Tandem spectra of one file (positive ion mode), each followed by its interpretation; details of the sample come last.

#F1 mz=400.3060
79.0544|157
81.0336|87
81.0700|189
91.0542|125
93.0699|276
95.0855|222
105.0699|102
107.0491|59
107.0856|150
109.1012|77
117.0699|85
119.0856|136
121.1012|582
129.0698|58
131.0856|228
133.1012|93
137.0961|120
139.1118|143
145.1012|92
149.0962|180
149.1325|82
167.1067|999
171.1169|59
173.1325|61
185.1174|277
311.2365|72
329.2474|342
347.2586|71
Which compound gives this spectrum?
Tentatively the lipid FA 22:3;O3 (C22H38O5, [M+NH4]+). (p = 0.51). RT = 9.3 min.
Assigned peaks: m/z 79.0544 C6H7+; m/z 81.0336 C5H5O+; m/z 81.0700 C6H9+; m/z 91.0542 C7H7+; m/z 93.0699 C7H9+; m/z 95.0855 C7H11+; m/z 105.0699 C8H9+; m/z 107.0491 C7H7O+; m/z 107.0856 C8H11+; m/z 109.1012 C8H13+; m/z 117.0699 C9H9+; m/z 119.0856 C9H11+; m/z 121.1012 C9H13+; m/z 129.0698 C10H9+; m/z 131.0856 C10H11+; m/z 133.1012 C10H13+; m/z 137.0961 C9H13O+; m/z 139.1118 C9H15O+; m/z 145.1012 C11H13+; m/z 149.0962 C10H13O+; m/z 149.1325 C11H17+; m/z 167.1067 C10H15O2+; m/z 171.1169 C13H15+; m/z 173.1325 C13H17+; m/z 185.1174 C10H17O3+; m/z 311.2365 C22H31O+ (loss of H11NO4); m/z 329.2474 C22H33O2+ (loss of H9NO3); m/z 347.2586 C22H35O3+ (loss of 2 H2O + NH3)

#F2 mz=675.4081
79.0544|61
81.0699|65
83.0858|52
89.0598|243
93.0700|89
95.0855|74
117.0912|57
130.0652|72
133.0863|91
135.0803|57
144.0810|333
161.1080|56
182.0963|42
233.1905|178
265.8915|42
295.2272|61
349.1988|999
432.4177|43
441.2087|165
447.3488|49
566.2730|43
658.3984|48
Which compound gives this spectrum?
Tentative composition C36H60NaO10+. This ion alone may not settle the call. (p = 0.86). RT = 9.5 min.
Assigned peaks: m/z 79.0544 C6H7+; m/z 81.0699 C6H9+; m/z 83.0858 C6H11+; m/z 93.0700 C7H9+; m/z 95.0855 C7H11+; m/z 117.0912 C6H13O2+; m/z 135.0803 C9H11O+; m/z 233.1905 C16H25O+; m/z 295.2272 C18H31O3+; m/z 349.1988 C18H30NaO5+; m/z 441.2087 C20H34NaO9+; m/z 447.3488 C28H47O4+

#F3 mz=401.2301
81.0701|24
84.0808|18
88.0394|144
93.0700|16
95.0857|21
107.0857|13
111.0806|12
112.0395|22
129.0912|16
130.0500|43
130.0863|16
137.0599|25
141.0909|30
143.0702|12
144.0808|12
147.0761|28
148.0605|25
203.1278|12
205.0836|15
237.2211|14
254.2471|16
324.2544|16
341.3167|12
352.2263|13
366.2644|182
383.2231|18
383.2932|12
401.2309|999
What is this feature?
Low-mass fragments fit 147.0761 C5H11N2O3+, 144.0808 C10H10N+, 143.0702 C7H11O3+, 130.0863 C6H12NO2+, 130.0500 C5H8NO3+, 129.0912 C7H13O2+, 112.0395 C5H6NO2+, 111.0806 C7H11O+, 107.0857 C8H11+, 95.0857 C7H11+, 93.0700 C7H9+, 88.0394 C3H6NO2+, 84.0808 C5H10N+, 81.0701 C6H9+. RT = 8.5 min

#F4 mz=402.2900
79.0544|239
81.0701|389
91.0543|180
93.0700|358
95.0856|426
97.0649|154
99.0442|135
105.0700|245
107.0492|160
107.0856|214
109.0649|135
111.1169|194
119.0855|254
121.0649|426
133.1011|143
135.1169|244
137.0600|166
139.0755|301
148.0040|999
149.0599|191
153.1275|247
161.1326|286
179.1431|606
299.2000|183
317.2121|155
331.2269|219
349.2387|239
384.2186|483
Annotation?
Low-mass fragments fit 161.1326 C12H17+, 153.1275 C10H17O+, 135.1169 C10H15+, 133.1011 C10H13+, 121.0649 C8H9O+, 119.0855 C9H11+, 111.1169 C8H15+, 109.0649 C7H9O+, 107.0856 C8H11+, 107.0492 C7H7O+, 105.0700 C8H9+, 99.0442 C5H7O2+, 97.0649 C6H9O+, 95.0856 C7H11+, 93.0700 C7H9+, 91.0543 C7H7+, 81.0701 C6H9+, 79.0544 C6H7+. Often a marker: 91.0543 (benzyl or tropylium); isomers are possible. RT = 8.7 min

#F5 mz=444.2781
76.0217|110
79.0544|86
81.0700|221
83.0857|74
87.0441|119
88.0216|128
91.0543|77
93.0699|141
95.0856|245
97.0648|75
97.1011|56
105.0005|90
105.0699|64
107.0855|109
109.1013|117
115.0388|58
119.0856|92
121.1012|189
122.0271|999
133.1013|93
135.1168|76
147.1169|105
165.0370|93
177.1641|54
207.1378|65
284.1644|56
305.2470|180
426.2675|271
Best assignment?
Likely CCCCCCCCCCCCC#CC(SCC(N)C(=O)O)C(O)CCCC(=O)O or a close isomer (C23H41NO5S, [M+H]+). (p = 0.72). RT = 9.3 min.
Ranked candidates for C23H41NO5S [M+H]+: CCCCCCCCCCCCC#CC(SCC(N)C(=O)O)C(O)CCCC(=O)O, p=72%; not listed, p=28%
Assigned peaks: m/z 76.0217 C2H6NS+; m/z 79.0544 C6H7+; m/z 81.0700 C6H9+; m/z 83.0857 C6H11+; m/z 87.0441 C4H7O2+; m/z 88.0216 C3H6NS+; m/z 91.0543 C7H7+; m/z 93.0699 C7H9+; m/z 95.0856 C7H11+; m/z 97.0648 C6H9O+; m/z 97.1011 C7H13+; m/z 105.0005 C3H5O2S+; m/z 105.0699 C8H9+; m/z 107.0855 C8H11+; m/z 109.1013 C8H13+; m/z 115.0388 C5H7O3+; m/z 119.0856 C9H11+; m/z 121.1012 C9H13+; m/z 122.0271 C3H8NO2S+; m/z 133.1013 C10H13+; m/z 135.1168 C10H15+; m/z 147.1169 C11H15+; m/z 165.0370 C9H9OS+; m/z 177.1641 C13H21+; m/z 207.1378 C13H19O2+; m/z 305.2470 C20H33O2+; m/z 426.2675 C23H40NO4S+ (loss of H2O)

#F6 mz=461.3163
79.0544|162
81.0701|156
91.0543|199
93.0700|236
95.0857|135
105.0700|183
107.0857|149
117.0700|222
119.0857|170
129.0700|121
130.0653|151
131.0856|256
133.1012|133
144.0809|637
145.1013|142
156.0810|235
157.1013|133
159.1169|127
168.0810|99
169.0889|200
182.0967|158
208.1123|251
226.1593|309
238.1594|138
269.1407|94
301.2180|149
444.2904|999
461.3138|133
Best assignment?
Likely formula C30H40N2O2 ([M+H]+, ion C30H41N2O2+). (p = 0.83). RT = 9.5 min.
Assigned peaks: m/z 79.0544 C6H7+; m/z 81.0701 C6H9+; m/z 91.0543 C7H7+; m/z 93.0700 C7H9+; m/z 95.0857 C7H11+; m/z 105.0700 C8H9+; m/z 107.0857 C8H11+; m/z 117.0700 C9H9+; m/z 119.0857 C9H11+; m/z 129.0700 C10H9+; m/z 130.0653 C9H8N+; m/z 131.0856 C10H11+; m/z 133.1012 C10H13+; m/z 144.0809 C10H10N+; m/z 145.1013 C11H13+; m/z 156.0810 C11H10N+; m/z 157.1013 C12H13+; m/z 159.1169 C12H15+; m/z 168.0810 C12H10N+; m/z 169.0889 C12H11N+•; m/z 182.0967 C13H12N+; m/z 208.1123 C15H14N+; m/z 226.1593 C16H20N+; m/z 238.1594 C17H20N+; m/z 444.2904 C30H38NO2+ (loss of NH3); m/z 461.3138 C30H41N2O2+ precursor

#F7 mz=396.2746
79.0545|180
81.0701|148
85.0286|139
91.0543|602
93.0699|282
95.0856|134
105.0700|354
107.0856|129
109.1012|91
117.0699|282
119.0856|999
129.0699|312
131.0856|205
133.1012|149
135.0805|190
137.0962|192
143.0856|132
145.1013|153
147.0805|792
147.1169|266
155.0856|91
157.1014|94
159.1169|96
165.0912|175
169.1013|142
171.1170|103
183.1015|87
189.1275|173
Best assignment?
Likely formula C22H34O5 ([M+NH4]+, ion C22H38NO5+). (p = 0.86). RT = 8.6 min.
Assigned peaks: m/z 79.0545 C6H7+; m/z 81.0701 C6H9+; m/z 85.0286 C4H5O2+; m/z 91.0543 C7H7+; m/z 93.0699 C7H9+; m/z 95.0856 C7H11+; m/z 105.0700 C8H9+; m/z 107.0856 C8H11+; m/z 109.1012 C8H13+; m/z 117.0699 C9H9+; m/z 119.0856 C9H11+; m/z 129.0699 C10H9+; m/z 131.0856 C10H11+; m/z 133.1012 C10H13+; m/z 135.0805 C9H11O+; m/z 137.0962 C9H13O+; m/z 143.0856 C11H11+; m/z 145.1013 C11H13+; m/z 147.0805 C10H11O+; m/z 147.1169 C11H15+; m/z 155.0856 C12H11+; m/z 157.1014 C12H13+; m/z 159.1169 C12H15+; m/z 165.0912 C10H13O2+; m/z 169.1013 C13H13+; m/z 171.1170 C13H15+; m/z 183.1015 C10H15O3+; m/z 189.1275 C13H17O+

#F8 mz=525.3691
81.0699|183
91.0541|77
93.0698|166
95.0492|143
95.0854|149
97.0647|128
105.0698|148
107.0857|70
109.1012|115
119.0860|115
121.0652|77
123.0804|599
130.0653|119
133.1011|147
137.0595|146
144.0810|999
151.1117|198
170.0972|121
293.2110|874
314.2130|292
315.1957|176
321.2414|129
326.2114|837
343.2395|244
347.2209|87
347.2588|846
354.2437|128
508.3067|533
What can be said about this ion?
Tentative composition C32H49N2O4+. (p = 0.83). RT = 9.2 min.
Assigned peaks: m/z 81.0699 C6H9+; m/z 91.0541 C7H7+; m/z 93.0698 C7H9+; m/z 95.0492 C6H7O+; m/z 95.0854 C7H11+; m/z 97.0647 C6H9O+; m/z 105.0698 C8H9+; m/z 107.0857 C8H11+; m/z 109.1012 C8H13+; m/z 119.0860 C9H11+; m/z 121.0652 C8H9O+; m/z 123.0804 C8H11O+; m/z 130.0653 C9H8N+; m/z 133.1011 C10H13+; m/z 137.0595 C8H9O2+; m/z 144.0810 C10H10N+; m/z 151.1117 C10H15O+; m/z 170.0972 C12H12N+; m/z 293.2110 C18H29O3+; m/z 314.2130 C20H28NO2+; m/z 315.1957 C20H27O3+; m/z 321.2414 C20H33O3+; m/z 326.2114 C21H28NO2+; m/z 343.2395 C21H31N2O2+; m/z 347.2209 C21H31O4+; m/z 347.2588 C22H35O3+; m/z 354.2437 C23H32NO2+

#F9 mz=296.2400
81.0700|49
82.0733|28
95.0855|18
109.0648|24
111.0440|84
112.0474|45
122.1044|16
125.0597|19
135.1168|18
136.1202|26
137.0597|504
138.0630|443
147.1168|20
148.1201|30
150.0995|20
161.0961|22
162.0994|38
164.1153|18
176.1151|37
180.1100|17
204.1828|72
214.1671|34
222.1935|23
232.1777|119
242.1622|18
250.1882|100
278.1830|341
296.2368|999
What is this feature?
Low-mass fragments fit 81.0700 C6H9+. RT = 8.9 min

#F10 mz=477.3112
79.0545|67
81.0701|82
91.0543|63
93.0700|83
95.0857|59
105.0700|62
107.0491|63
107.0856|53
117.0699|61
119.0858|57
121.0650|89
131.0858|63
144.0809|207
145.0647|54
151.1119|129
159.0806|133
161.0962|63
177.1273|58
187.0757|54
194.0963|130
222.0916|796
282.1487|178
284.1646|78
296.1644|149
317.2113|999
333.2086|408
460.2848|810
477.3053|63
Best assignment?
Tentative formulas, best first: C30H41N2O3+ 0.90. Under C30H41N2O3+: main product ions: 460.2848 C30H38NO3+, 317.2113 C20H29O3+, 296.1644 C19H22NO2+, 284.1646 C18H22NO2+, 282.1487 C18H20NO2+, 222.0916 C15H12NO+, 194.0963 C14H12N+, 187.0757 C12H11O2+, 177.1273 C12H17O+, 161.0962 C11H13O+, 159.0806 C11H11O+, 151.1119 C10H15O+, 145.0647 C10H9O+, 144.0809 C10H10N+, 131.0858 C10H11+, 121.0650 C8H9O+, 119.0858 C9H11+, 117.0699 C9H9+, 107.0856 C8H11+, 107.0491 C7H7O+, 105.0700 C8H9+, 95.0857 C7H11+, 93.0700 C7H9+, 91.0543 C7H7+, 81.0701 C6H9+, 79.0545 C6H7+. Mass differences fit NH3 to 460.2848. RT = 9.6 min

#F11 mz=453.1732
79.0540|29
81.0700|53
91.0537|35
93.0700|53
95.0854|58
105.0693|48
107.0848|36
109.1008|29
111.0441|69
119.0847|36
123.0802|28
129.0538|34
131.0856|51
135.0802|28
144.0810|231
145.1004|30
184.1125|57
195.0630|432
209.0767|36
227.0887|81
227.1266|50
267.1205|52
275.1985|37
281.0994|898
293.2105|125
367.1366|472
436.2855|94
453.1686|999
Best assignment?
Low-mass fragments fit 144.0810 C10H10N+, 131.0856 C10H11+, 111.0441 C6H7O2+, 105.0693 C8H9+, 95.0854 C7H11+, 93.0700 C7H9+, 81.0700 C6H9+. RT = 9.2 min

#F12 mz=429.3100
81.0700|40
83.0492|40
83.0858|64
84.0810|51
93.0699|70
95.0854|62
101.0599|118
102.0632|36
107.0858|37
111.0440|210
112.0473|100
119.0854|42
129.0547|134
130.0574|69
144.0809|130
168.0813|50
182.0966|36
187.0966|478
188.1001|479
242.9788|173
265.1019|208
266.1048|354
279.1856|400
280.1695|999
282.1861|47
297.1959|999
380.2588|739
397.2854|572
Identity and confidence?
Low-mass fragments fit 144.0809 C10H10N+, 129.0547 C6H9O3+, 111.0440 C6H7O2+, 101.0599 C5H9O2+, 95.0854 C7H11+, 93.0699 C7H9+, 84.0810 C5H10N+, 83.0858 C6H11+. RT = 9.2 min

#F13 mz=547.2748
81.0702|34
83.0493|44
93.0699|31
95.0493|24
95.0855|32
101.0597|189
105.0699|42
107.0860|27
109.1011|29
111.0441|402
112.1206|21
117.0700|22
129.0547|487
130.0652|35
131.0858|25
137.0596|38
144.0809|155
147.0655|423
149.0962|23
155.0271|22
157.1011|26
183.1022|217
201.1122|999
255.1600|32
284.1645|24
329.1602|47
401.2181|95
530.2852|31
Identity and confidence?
Likely formula C26H42O12 ([M+H]+, ion C26H43O12+). Class: Carboxylic acids and derivatives. (p = 0.84). RT = 8.8 min.
Ranked candidates for C26H42O12 [M+H]+: O=C(O)CCCCC(=O)OCCCCOC(=O)CCCCC(=O)OCCCCOC(=O)CCCCC(=O)O (in silico), p=16%; not listed, p=84%
Assigned peaks: m/z 83.0493 C5H7O+; m/z 101.0597 C5H9O2+; m/z 105.0699 C8H9+; m/z 111.0441 C6H7O2+; m/z 129.0547 C6H9O3+; m/z 147.0655 C6H11O4+; m/z 183.1022 C10H15O3+; m/z 201.1122 C10H17O4+; m/z 329.1602 C16H25O7+; m/z 401.2181 C20H33O8+

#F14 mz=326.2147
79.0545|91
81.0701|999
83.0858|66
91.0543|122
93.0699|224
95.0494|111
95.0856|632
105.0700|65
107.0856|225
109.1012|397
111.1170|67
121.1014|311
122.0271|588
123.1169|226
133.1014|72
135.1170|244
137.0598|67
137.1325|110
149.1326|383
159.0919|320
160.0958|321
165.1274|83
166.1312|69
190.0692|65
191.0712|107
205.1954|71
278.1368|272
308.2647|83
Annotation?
Tentatively S-farnesylcysteine, CC(C)=CCCC(C)=CCCC(C)=CCSCC(N)C(=O)O (C18H31NO2S, [M+H]+). (p = 0.67). RT = 9.3 min.
Ranked candidates for C18H31NO2S [M+H]+: S-farnesylcysteine, CC(C)=CCCC(C)=CCCC(C)=CCSCC(N)C(=O)O, p=67%; CC(C)=CCCC(C)=CCCC(C)=CCNC(CS)C(=O)O, p=8%; not listed, p=25%
Assigned peaks: m/z 79.0545 C6H7+; m/z 81.0701 C6H9+; m/z 83.0858 C6H11+; m/z 91.0543 C7H7+; m/z 93.0699 C7H9+; m/z 95.0494 C6H7O+; m/z 95.0856 C7H11+; m/z 105.0700 C8H9+; m/z 107.0856 C8H11+; m/z 109.1012 C8H13+; m/z 111.1170 C8H15+; m/z 121.1014 C9H13+; m/z 122.0271 C3H8NO2S+; m/z 123.1169 C9H15+; m/z 133.1014 C10H13+; m/z 135.1170 C10H15+; m/z 137.0598 C8H9O2+; m/z 137.1325 C10H17+; m/z 149.1326 C11H17+; m/z 165.1274 C11H17O+; m/z 205.1954 C15H25+

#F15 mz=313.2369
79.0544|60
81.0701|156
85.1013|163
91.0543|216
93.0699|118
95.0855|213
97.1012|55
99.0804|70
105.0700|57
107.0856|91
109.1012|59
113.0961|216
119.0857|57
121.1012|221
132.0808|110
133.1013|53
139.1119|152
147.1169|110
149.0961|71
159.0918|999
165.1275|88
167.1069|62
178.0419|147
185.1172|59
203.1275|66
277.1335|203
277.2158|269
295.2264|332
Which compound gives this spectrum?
Tentative composition C18H33O4+. (p = 0.71). RT = 9.0 min.
Assigned peaks: m/z 79.0544 C6H7+; m/z 81.0701 C6H9+; m/z 85.1013 C6H13+; m/z 91.0543 C7H7+; m/z 93.0699 C7H9+; m/z 95.0855 C7H11+; m/z 97.1012 C7H13+; m/z 99.0804 C6H11O+; m/z 105.0700 C8H9+; m/z 107.0856 C8H11+; m/z 109.1012 C8H13+; m/z 113.0961 C7H13O+; m/z 119.0857 C9H11+; m/z 121.1012 C9H13+; m/z 133.1013 C10H13+; m/z 139.1119 C9H15O+; m/z 147.1169 C11H15+; m/z 149.0961 C10H13O+; m/z 165.1275 C11H17O+; m/z 167.1069 C10H15O2+; m/z 185.1172 C10H17O3+; m/z 203.1275 C10H19O4+; m/z 277.2158 C18H29O2+ (loss of 2 H2O); m/z 295.2264 C18H31O3+ (loss of H2O)

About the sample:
Source given for the study: environmental samples
Instrument: Q Exactive
Setting: coral reef, Moorea
Material: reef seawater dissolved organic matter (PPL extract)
Extract: solid-phase extraction (PPL)
Dataset: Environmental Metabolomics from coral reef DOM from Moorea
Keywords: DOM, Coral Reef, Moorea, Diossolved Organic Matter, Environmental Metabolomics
